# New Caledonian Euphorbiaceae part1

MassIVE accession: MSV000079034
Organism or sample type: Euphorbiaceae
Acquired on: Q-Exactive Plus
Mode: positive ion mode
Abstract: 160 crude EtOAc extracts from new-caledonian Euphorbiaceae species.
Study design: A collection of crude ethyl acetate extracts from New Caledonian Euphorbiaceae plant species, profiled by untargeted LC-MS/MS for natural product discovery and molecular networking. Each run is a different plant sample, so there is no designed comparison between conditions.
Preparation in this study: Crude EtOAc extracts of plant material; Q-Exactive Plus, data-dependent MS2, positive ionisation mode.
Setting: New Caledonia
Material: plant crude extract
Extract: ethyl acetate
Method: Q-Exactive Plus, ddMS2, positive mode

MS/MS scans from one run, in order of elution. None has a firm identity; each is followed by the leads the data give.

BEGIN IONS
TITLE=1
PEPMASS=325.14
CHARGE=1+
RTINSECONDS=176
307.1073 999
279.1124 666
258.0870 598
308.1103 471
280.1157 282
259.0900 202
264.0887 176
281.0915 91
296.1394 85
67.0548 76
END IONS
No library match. Formula: undetermined. By mass alone: 67.0548 C5H7+.

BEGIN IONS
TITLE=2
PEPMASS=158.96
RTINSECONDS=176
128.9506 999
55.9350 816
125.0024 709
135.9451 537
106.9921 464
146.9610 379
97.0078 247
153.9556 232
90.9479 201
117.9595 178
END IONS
Likely inorganic or metal-containing ion. Confidence 0.80.

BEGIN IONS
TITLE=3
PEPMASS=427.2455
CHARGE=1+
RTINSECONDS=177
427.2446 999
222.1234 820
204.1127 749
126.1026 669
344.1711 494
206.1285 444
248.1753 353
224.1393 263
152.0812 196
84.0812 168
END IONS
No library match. Formula: undetermined. By mass alone: 84.0812 C5H10N+. Often a marker: 84.0812 (lysine or pipecolate immonium); isomers are possible.

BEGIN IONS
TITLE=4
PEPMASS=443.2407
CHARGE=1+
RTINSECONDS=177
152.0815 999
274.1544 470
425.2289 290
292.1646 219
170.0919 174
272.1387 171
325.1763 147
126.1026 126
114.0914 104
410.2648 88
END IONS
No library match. Formula: undetermined. By mass alone: 152.0815 C7H10N3O+, 114.0914 C6H12NO+.

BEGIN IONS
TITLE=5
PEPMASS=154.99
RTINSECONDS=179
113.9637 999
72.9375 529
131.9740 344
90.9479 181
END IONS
Likely inorganic or metal-containing ion. Confidence 0.80.

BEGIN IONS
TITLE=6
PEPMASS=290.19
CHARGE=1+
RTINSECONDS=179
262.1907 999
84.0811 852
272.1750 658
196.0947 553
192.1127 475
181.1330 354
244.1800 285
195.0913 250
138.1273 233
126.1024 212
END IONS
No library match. Formula: undetermined. By mass alone: 138.1273 C9H16N+, 84.0811 C5H10N+. Often a marker: 84.0811 (lysine or pipecolate immonium); isomers are possible.

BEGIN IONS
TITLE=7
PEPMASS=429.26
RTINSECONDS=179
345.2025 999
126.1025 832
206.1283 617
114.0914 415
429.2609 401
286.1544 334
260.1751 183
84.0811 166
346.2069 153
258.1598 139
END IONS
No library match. Formula: undetermined. By mass alone: 114.0914 C6H12NO+, 84.0811 C5H10N+. Often a marker: 84.0811 (lysine or pipecolate immonium); isomers are possible.

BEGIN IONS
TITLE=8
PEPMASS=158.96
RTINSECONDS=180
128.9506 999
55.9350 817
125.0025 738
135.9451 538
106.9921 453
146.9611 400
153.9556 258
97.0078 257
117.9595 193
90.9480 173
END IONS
Likely inorganic or metal-containing ion. Confidence 0.80.

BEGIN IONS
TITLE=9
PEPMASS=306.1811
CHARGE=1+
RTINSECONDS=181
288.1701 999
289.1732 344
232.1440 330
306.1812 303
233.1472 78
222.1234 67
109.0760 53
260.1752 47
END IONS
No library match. Formula: undetermined. By mass alone: 109.0760 C6H9N2+.

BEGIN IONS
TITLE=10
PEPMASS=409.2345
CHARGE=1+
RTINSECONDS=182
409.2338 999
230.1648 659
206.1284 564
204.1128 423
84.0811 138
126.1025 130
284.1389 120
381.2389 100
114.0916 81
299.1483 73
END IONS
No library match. Formula: undetermined. By mass alone: 114.0916 C6H12NO+, 84.0811 C5H10N+. Often a marker: 84.0811 (lysine or pipecolate immonium); isomers are possible.

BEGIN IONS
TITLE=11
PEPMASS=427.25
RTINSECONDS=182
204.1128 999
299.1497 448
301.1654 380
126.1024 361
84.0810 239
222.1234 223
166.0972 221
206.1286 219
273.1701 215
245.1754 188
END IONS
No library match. Formula: undetermined. By mass alone: 166.0972 C8H12N3O+, 84.0810 C5H10N+. Often a marker: 84.0810 (lysine or pipecolate immonium); isomers are possible.

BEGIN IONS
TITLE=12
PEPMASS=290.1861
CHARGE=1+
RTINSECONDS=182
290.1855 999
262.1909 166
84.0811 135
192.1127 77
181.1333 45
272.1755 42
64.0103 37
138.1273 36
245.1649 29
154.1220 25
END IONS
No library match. Formula: undetermined. By mass alone: 84.0811 C5H10N+. Often a marker: 84.0811 (lysine or pipecolate immonium); isomers are possible.

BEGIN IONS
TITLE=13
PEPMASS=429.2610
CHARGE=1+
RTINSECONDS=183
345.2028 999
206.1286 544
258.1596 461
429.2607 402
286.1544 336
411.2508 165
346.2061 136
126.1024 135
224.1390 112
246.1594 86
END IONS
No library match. Formula: undetermined.

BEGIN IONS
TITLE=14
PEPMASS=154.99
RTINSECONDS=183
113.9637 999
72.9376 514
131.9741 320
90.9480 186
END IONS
Likely inorganic or metal-containing ion. Confidence 0.80.

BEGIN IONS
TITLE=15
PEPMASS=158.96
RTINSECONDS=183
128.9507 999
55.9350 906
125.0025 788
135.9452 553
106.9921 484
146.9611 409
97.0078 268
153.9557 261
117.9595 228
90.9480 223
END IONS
Likely inorganic or metal-containing ion. Confidence 0.80.
